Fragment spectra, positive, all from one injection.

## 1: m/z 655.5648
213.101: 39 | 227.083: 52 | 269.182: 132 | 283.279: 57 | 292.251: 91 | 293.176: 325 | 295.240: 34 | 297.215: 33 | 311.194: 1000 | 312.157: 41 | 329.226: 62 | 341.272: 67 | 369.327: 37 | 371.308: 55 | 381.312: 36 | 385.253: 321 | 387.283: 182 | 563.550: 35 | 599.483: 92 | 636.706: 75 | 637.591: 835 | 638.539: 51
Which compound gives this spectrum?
Ion formula C43H75O4+; adduct and structure open. A better scan would help confirm this. Some main peaks are unassigned, so the spectrum may be mixed. Observed at 56.4 min.

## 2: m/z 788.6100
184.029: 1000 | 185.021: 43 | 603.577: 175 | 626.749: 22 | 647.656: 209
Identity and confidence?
Tentative composition C44H87NO8P+. A better scan would help confirm this. Observed at 56.6 min.
Fragment ions: 184.029 = C8H9O3P+• | 185.021 = C4H10O6P+

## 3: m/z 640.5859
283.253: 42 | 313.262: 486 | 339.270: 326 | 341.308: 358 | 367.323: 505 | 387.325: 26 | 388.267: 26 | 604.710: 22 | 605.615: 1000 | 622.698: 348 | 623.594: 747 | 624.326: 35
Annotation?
Ion formula C39H78NO5+; adduct and structure open. Some main peaks are unassigned, so the spectrum may be mixed. Observed at 56.7 min.

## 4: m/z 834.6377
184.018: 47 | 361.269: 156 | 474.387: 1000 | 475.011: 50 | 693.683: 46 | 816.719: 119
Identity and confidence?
Ion formula C49H89NO7P+; adduct and structure open. A better scan would help confirm this. Observed at 56.4 min.

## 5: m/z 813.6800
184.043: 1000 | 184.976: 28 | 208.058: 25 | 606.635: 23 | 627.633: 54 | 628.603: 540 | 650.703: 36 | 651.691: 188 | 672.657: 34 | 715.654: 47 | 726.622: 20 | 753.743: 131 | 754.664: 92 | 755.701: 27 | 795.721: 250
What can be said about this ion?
A weak lead: SM 42:2;O2, C47H93N2O6P, [M+H]+. A better scan would help confirm this. Observed at 56.6 min.
Fragment ions: 628.603 = C42H78NO2+

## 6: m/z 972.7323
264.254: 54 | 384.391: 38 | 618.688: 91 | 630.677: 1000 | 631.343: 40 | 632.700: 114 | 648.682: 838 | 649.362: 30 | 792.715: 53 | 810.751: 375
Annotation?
Ion formula C54H102NO13+; adduct and structure open. A better scan would help confirm this. Observed at 55.6 min.

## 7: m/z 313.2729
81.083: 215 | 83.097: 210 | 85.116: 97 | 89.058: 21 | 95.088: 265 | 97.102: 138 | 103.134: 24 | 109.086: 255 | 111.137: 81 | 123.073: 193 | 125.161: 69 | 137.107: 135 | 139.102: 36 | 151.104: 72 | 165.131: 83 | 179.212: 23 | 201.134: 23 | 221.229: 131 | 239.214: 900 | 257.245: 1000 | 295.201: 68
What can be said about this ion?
Tentative composition C19H37O3+. Some main peaks are unassigned, so the spectrum may be mixed. Observed at 56.7 min.

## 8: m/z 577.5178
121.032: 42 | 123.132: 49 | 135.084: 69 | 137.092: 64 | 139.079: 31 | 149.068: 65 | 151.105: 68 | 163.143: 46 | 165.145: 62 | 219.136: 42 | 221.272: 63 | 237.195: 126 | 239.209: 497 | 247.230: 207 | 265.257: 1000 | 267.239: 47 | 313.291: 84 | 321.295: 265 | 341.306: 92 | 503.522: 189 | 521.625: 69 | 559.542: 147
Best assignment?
Tentative composition C37H69O4+. Some main peaks are unassigned, so the spectrum may be mixed. Observed at 55.8 min.

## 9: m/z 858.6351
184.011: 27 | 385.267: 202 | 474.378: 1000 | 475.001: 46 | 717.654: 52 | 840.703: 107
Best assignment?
Ion formula C51H89NO7P+; adduct and structure open. A better scan would help confirm this. Observed at 55.7 min.

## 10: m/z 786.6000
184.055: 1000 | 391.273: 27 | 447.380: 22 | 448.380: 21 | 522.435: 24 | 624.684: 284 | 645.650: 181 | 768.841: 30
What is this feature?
Tentative composition C44H85NO8P+. A better scan would help confirm this. Some main peaks are unassigned, so the spectrum may be mixed. Observed at 56.6 min.

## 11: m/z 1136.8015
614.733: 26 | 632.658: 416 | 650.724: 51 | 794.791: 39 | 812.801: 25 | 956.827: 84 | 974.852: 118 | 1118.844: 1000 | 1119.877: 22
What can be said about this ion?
Tentative composition C60H114NO18+. A better scan would help confirm this. Some main peaks are unassigned, so the spectrum may be mixed. Observed at 55.6 min.

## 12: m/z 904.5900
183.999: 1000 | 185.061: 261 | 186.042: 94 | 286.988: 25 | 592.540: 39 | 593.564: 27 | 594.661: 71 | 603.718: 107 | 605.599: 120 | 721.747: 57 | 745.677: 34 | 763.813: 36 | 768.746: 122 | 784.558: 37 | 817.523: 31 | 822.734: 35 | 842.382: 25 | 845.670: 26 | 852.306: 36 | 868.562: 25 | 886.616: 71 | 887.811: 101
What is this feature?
Tentative composition C47H87NO13P+. This ion alone may not settle the call. Observed at 55.8 min.

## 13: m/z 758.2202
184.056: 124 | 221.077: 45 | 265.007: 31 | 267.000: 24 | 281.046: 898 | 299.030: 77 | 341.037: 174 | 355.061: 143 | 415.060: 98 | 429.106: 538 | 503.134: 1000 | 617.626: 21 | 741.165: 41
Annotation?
Likely siloxane background ion. A better scan would help confirm this. Observed at 55.3 min.

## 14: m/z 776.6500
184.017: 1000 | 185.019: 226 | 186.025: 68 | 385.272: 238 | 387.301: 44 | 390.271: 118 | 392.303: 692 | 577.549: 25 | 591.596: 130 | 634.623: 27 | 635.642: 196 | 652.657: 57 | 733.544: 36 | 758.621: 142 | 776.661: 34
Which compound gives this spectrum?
Tentative composition C44H91NO7P+. A better scan would help confirm this. Observed at 55.7 min.

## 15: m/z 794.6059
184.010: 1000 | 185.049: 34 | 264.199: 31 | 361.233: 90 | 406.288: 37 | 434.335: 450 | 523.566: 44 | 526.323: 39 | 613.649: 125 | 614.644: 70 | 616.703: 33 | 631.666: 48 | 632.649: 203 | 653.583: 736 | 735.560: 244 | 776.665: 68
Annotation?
Tentative composition C46H85NO7P+. A better scan would help confirm this. Observed at 55.5 min.

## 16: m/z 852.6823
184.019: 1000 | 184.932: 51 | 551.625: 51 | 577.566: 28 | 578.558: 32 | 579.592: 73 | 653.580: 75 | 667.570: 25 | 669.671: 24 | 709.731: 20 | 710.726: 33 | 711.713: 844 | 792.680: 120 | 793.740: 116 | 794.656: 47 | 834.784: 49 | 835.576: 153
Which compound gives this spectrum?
Tentative composition C50H95NO7P+. A better scan would help confirm this. Observed at 56.1 min.

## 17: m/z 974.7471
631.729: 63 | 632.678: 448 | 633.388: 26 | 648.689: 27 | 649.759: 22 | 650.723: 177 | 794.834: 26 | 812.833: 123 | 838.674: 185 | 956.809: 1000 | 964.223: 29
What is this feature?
Tentative composition C54H104NO13+. A better scan would help confirm this. Some main peaks are unassigned, so the spectrum may be mixed. Observed at 56.6 min.

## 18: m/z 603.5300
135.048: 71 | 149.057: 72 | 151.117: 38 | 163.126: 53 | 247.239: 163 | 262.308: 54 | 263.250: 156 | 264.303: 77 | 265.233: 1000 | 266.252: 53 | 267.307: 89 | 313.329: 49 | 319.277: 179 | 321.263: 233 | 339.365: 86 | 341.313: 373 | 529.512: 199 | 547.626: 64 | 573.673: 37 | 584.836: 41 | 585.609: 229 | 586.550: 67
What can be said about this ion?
Ion formula C39H71O4+; adduct and structure open. A better scan would help confirm this. Some main peaks are unassigned, so the spectrum may be mixed. Observed at 55.9 min.

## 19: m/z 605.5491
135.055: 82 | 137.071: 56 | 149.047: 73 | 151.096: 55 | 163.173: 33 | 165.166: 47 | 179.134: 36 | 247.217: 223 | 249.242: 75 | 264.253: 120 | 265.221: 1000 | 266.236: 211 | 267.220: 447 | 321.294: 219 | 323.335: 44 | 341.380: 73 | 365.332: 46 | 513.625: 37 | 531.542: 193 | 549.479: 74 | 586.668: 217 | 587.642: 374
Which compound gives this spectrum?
Ion formula C39H73O4+; adduct and structure open. A better scan would help confirm this. Some main peaks are unassigned, so the spectrum may be mixed. Observed at 55.3 min.

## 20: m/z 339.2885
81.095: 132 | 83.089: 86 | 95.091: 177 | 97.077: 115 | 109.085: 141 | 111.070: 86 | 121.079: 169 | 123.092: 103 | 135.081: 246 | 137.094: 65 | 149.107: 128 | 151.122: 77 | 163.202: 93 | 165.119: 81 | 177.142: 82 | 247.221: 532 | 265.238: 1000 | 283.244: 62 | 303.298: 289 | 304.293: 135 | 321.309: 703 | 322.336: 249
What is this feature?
Ion formula C21H39O3+; adduct and structure open. A better scan would help confirm this. Some main peaks are unassigned, so the spectrum may be mixed. Observed at 56.5 min.

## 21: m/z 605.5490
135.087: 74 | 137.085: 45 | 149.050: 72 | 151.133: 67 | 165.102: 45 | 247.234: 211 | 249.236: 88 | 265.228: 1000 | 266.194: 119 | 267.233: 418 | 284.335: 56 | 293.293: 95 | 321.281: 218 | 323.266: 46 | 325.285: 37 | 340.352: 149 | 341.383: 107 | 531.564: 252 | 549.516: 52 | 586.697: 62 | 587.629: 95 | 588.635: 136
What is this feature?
Tentative composition C39H73O4+. A better scan would help confirm this. Observed at 56.4 min.

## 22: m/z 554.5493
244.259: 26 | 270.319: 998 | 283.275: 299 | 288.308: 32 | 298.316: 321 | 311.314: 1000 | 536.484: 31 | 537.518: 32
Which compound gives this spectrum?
Tentative composition C35H72NO3+. Observed at 56.6 min.

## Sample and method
Organism or sample type: Homo sapiens
Mass spectrometer: LTQ Orbitrap Velos
Preparation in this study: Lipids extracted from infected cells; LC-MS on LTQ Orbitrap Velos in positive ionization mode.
Treatment: icSARS-CoV infection
Material: cells
Dose: MOI 5
Time: 48 h post-infection
Method: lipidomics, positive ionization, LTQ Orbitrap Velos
Strain: 2B4
Study: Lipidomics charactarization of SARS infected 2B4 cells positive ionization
